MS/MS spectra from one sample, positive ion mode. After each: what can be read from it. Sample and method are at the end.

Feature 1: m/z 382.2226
90.0548,0.03;
95.0855,0.10 "C7H11+";
100.0392,0.03;
105.0698,0.50 "C8H9+";
109.1011,0.14 "C8H13+";
118.0499,1.00 "C4H8NO3+";
119.0856,0.32 "C9H11+";
131.0858,0.03;
133.1015,0.03;
145.1012,0.08 "C11H13+";
163.1122,0.03;
169.1017,0.06 "C13H13+";
185.1328,0.06 "C14H17+";
187.1485,0.12 "C14H19+";
201.1641,0.12 "C15H21+";
211.1484,0.11;
229.1590,0.40 "C16H21O+";
382.2236,0.52 "precursor"
Identity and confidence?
C20H32NO6+; most likely C20H31NO6 as [M+H]+. No structure assigned. Confidence 0.70. RT 565 s.

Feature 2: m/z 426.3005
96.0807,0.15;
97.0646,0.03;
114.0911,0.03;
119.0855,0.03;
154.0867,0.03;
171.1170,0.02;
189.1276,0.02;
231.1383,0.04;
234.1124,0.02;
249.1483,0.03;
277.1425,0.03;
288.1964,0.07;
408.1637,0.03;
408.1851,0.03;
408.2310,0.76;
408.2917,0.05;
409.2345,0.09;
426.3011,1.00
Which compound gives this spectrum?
Tentative composition C27H40NO3+. RT 567 s.

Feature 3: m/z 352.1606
105.0702,0.05 "C8H9+";
107.0491,0.05 "C7H7O+";
117.0546,0.07 "C5H9O3+";
131.0858,0.06 "C10H11+";
145.1011,0.05 "C11H13+";
147.1164,0.05 "C11H15+";
149.0965,0.10 "C10H13O+";
159.0655,1.00 "C7H11O4+";
239.1768,0.05;
245.1784,0.08;
290.2865,0.08;
292.1217,0.05;
306.1717,0.06;
306.2810,0.06;
320.1187,0.08;
320.1542,0.07;
334.1684,0.11;
343.2357,0.09
Which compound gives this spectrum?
Tentative composition C14H26NO9+. Confidence 0.82. RT 573 s.

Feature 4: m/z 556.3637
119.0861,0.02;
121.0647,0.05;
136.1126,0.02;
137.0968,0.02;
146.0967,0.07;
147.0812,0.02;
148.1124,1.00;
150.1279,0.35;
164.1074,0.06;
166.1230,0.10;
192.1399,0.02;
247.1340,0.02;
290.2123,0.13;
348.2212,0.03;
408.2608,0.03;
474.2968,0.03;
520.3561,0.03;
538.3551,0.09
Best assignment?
Low-mass fragments fit 166.1230 C10H16NO+, 164.1074 C10H14NO+, 150.1279 C10H16N+, 148.1124 C10H14N+, 146.0967 C10H12N+. No confident formula. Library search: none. RT 581 s.

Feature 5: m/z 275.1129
57.0334,0.15 "C3H5O+";
117.0548,0.15 "C5H9O3+";
145.1017,0.05 "C11H13+";
159.0655,1.00 "C7H11O4+";
159.1168,0.05;
173.0965,0.08;
187.1114,0.07;
201.0910,0.05;
201.1280,0.07;
204.1387,0.11;
215.0691,0.05;
215.1063,0.09;
215.1422,0.07;
229.1215,0.10;
229.1568,0.05;
247.1454,0.43;
257.1214,0.05;
257.1547,0.05
Which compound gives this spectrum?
Tentative composition C12H19O7+. Confidence 0.57. RT 584 s.
Chance of each structure for C12H18O7 [M+H]+: 2,3-diacetyloxypropyl 4-oxopentanoate, CC(=O)CCC(=O)OCC(COC(C)=O)OC(C)=O, p=0.09; CC(=O)CCC(=O)OC(COC(C)=O)COC(C)=O (in silico), p=0.08; other, p=0.83

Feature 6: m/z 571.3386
94.0652,0.20 "C6H8N+";
133.0650,0.34 "C9H9O+";
133.1012,0.27 "C10H13+";
136.1122,0.44 "C9H14N+";
150.0917,0.63 "C9H12NO+";
150.1280,0.36 "C10H16N+";
168.1019,0.29 "C9H14NO2+";
178.1229,0.82 "C11H16NO+";
196.1337,0.66 "C11H18NO2+";
232.1703,0.19 "C15H22NO+";
250.1806,0.32 "C15H24NO2+";
300.2329,0.41 "C20H30NO+";
318.2433,0.75 "C20H32NO2+";
432.2907,0.19 "C29H38NO2+";
450.3003,0.45 "C29H40NO3+";
468.3118,0.19 "C29H42NO4+";
509.3382,0.44 "C31H45N2O4+ loss of CH2O3";
527.3646,1.00
What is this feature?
C32H47N2O7+; most likely C32H46N2O7 as [M+H]+. No structure assigned. A better scan would help confirm this. Confidence 0.81. RT 593 s.

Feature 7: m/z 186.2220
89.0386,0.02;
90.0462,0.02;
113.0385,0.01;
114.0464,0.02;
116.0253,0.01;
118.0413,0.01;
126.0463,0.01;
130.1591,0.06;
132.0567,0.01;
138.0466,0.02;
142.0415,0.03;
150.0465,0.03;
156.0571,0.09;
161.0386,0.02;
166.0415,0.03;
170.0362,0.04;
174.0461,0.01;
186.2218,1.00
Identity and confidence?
The ion is C12H28N+. RT 602 s.

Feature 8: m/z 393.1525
121.0652,0.02 "C8H9O+";
149.0234,0.05 "C8H5O3+";
173.0958,0.02 "C12H13O+";
193.0503,0.09 "C10H9O4+";
213.1273,0.02 "C15H17O+";
225.1279,0.02 "C16H17O+";
227.1082,0.03;
241.1232,0.03 "C16H17O2+";
245.1188,0.02;
255.1022,0.02 "C16H15O3+";
255.1401,0.02;
269.1198,0.03;
269.1546,0.02;
277.0688,0.13 "C12H14NaO6+";
283.1350,0.02;
329.1404,0.02;
329.1791,0.02;
393.1525,1.00 "precursor"
Identity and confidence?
C18H26NaO8+; most likely C18H26O8 as [M+Na]+. No structure assigned. A better scan would help confirm this. Confidence 0.91. RT 608 s.

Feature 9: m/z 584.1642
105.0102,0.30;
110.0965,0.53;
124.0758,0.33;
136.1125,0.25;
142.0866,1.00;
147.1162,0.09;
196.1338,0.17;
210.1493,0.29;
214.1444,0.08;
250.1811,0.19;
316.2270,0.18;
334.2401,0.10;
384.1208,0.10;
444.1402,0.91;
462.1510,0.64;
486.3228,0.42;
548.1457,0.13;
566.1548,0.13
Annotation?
Mass differences fit H2O to 566.1548. Low-mass fragments fit 142.0866 C7H12NO2+, 136.1125 C9H14N+, 124.0758 C7H10NO+, 110.0965 C7H12N+. No confident formula. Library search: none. RT 626 s.

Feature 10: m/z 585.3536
96.0808,0.19 "C6H10N+";
105.0701,0.16 "C8H9+";
133.0650,0.27 "C9H9O+";
136.1122,0.18 "C9H14N+";
150.0917,0.44 "C9H12NO+";
150.1278,0.25 "C10H16N+";
168.1025,0.16 "C9H14NO2+";
178.1230,0.69 "C11H16NO+";
196.1339,0.41 "C11H18NO2+";
250.1808,0.25 "C15H24NO2+";
300.2329,0.47 "C20H30NO+";
318.2433,1.00 "C20H32NO2+";
450.3009,0.38 "C29H40NO3+";
467.3274,0.27 "C29H43N2O3+";
468.3250,0.19 "C30H44O4+•";
485.3385,0.63 "C29H45N2O4+";
535.3186,0.25 "C32H43N2O5+ loss of CH6O2";
553.3298,0.19
Identity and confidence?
C33H49N2O7+; most likely C33H48N2O7 as [M+H]+. No structure assigned. A better scan would help confirm this. Confidence 0.77. RT 635 s.

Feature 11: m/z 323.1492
69.0698,0.19 "C5H9+";
133.0287,0.10 "C8H5O2+";
137.0602,0.02;
147.0813,0.02;
149.0236,0.88 "C8H5O3+";
161.0965,0.02;
177.0539,0.03;
189.0549,0.04;
193.0499,1.00 "C10H9O4+";
203.1080,0.03;
207.0655,0.05 "C11H11O4+";
209.0808,0.02;
217.0863,0.97 "C13H13O3+";
255.0869,0.43 "C12H15O6+ loss of C5H8";
261.1125,0.21 "C15H17O4+ loss of C2H6O2";
323.1482,0.25 "precursor"
What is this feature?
C17H23O6+; most likely C17H22O6 as [M+H]+. No structure assigned. Confidence 0.84. RT 653 s.

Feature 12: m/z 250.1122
69.0698,0.05 "C5H9+ (*CC=C(C)C)";
97.0647,0.04;
105.0336,0.02;
162.0916,0.03;
162.1277,0.02;
182.0497,1.00 "C6H8N5S+ (*Nc1nc(SC)nc2nc[nH]c12)";
190.1227,0.15;
191.1303,0.02;
194.0497,0.13 "C7H8N5S+ (*CNc1nc(SC)nc2nc[nH]c12)";
205.0973,0.06;
250.1124,0.25 "precursor"
Identity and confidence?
Likely N-(3-methylbut-2-enyl)-2-methylsulfanyl-7H-purin-6-amine, CSc1nc(NCC=C(C)C)c2[nH]cnc2n1 (C11H15N5S, [M+H]+). Confidence 0.75. RT 656 s.
Chance of each structure for C11H15N5S [M+H]+: N-(3-methylbut-2-enyl)-2-methylsulfanyl-7H-purin-6-amine, CSc1nc(NCC=C(C)C)c2[nH]cnc2n1, p=0.75; other, p=0.25

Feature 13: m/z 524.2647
147.1046,0.02;
198.1278,0.05 "C14H16N+";
394.2382,0.30 "C25H32NO3+";
395.2422,0.04;
420.1802,0.03;
420.2062,0.03;
420.2540,0.64 "C27H34NO3+";
421.2570,0.09;
436.1748,0.04 "C25H26NO6+ loss of C5H12O";
436.1978,0.05;
436.2488,1.00 "C27H34NO4+ loss of C3H4O3";
437.2518,0.13;
464.2443,0.09 "C28H34NO5+ loss of C2H4O2";
524.2651,0.77 "precursor"
What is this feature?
Tentative composition C30H38NO7+. Confidence 0.69. RT 667 s.

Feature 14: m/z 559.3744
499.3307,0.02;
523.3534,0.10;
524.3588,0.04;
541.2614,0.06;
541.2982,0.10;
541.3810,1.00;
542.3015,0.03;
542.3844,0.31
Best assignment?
Tentative composition C32H51N2O6+. A better scan would help confirm this. RT 668 s.

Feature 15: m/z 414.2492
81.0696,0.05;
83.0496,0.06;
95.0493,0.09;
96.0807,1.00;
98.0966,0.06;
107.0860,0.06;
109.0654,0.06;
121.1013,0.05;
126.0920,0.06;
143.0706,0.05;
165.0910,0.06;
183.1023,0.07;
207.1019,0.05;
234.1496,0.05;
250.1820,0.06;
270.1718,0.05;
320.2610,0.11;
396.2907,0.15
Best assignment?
Ranked ion formulas (unconfirmed): C21H36NO7+ 0.69. Under C21H36NO7+: main product ions: 234.1496 C14H20NO2+, 207.1019 C12H15O3+, 183.1023 C10H15O3+, 165.0910 C10H13O2+, 143.0706 C7H11O3+, 121.1013 C9H13+, 109.0654 C7H9O+, 107.0860 C8H11+, 95.0493 C6H7O+, 83.0496 C5H7O+, 81.0696 C6H9+. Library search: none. RT 670 s.

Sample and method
Source given for the study: environmental samples
Instrument: Q Exactive
Preparation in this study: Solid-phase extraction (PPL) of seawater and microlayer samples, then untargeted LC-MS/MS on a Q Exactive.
Setting: seaspray mesocosm
Extract: solid-phase extraction (PPL)
Material: total organic matter
Project: Environmental MEtabolomics from SEASCAPE Ocean Seaspray Mesocosm Experiment 2019
Repository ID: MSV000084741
